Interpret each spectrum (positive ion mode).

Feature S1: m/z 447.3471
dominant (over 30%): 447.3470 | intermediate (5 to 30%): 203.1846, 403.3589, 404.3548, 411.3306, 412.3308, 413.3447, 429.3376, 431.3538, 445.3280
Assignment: Ion formula C28H47O4+; adduct and structure open. Retention time: 10.7 min.

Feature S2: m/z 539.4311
dominant (over 30%): 391.3565 [C26H47O2+], 503.4081 [C32H55O4+ (loss of 2 H2O)], 521.4215 [C32H57O5+ (loss of H2O)], 522.4294 [C32H58O5+•] | intermediate (5 to 30%): 97.1021 [C7H13+], 101.0585, 111.0443 [C6H7O2+], 221.1559, 485.4033, 504.4189 [C32H56O4+•]
Assignment: Ion formula probably C32H59O6+. Retention time: 10.6 min.

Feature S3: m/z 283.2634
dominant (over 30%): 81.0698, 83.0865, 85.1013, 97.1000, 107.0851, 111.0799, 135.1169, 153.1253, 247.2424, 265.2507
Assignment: Ion formula C18H35O2+; adduct and structure open. A better scan would help confirm this. Retention time: 10.6 min.

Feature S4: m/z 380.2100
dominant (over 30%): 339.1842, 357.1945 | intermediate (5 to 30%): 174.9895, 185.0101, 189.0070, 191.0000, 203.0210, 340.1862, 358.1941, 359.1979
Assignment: Likely metal adduct ion. Retention time: 10.7 min.

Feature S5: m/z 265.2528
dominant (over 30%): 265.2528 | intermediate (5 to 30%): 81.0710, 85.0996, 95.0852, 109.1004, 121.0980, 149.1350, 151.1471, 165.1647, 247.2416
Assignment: Ion formula C18H33O+; adduct and structure open. Retention time: 10.7 min.

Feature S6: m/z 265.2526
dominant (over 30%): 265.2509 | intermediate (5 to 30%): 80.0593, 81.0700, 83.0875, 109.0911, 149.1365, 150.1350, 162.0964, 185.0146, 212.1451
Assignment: Small ions: 81.0700 C6H9+. Retention time: 10.6 min.

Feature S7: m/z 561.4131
dominant (over 30%): 265.2536 [C18H33O+], 283.2639 [C18H35O2+], 559.3974, 561.4146 [C32H58NaO6+ (precursor)] | intermediate (5 to 30%): 95.0857 [C7H11+], 97.1010 [C7H13+], 121.1011 [C9H13+], 149.1322 [C11H17+], 247.2430 [C18H31+], 529.4969
Assignment: Ion formula probably C32H58NaO6+. Another ion of the same compound would help confirm this. Retention time: 10.7 min.

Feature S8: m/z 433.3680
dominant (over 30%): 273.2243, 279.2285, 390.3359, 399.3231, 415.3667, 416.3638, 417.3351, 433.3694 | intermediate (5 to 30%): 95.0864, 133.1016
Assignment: Ion formula probably C28H49O3+. A better scan would help confirm this. Retention time: 10.6 min.

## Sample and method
Organism or sample type: Homo sapiens
Acquired on: maXis 4G
Preparation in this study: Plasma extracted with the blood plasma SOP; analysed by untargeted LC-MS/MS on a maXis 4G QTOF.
Clinical group: healthy
Material: blood plasma
Dataset: Nobel twin study blood plasma
Accession: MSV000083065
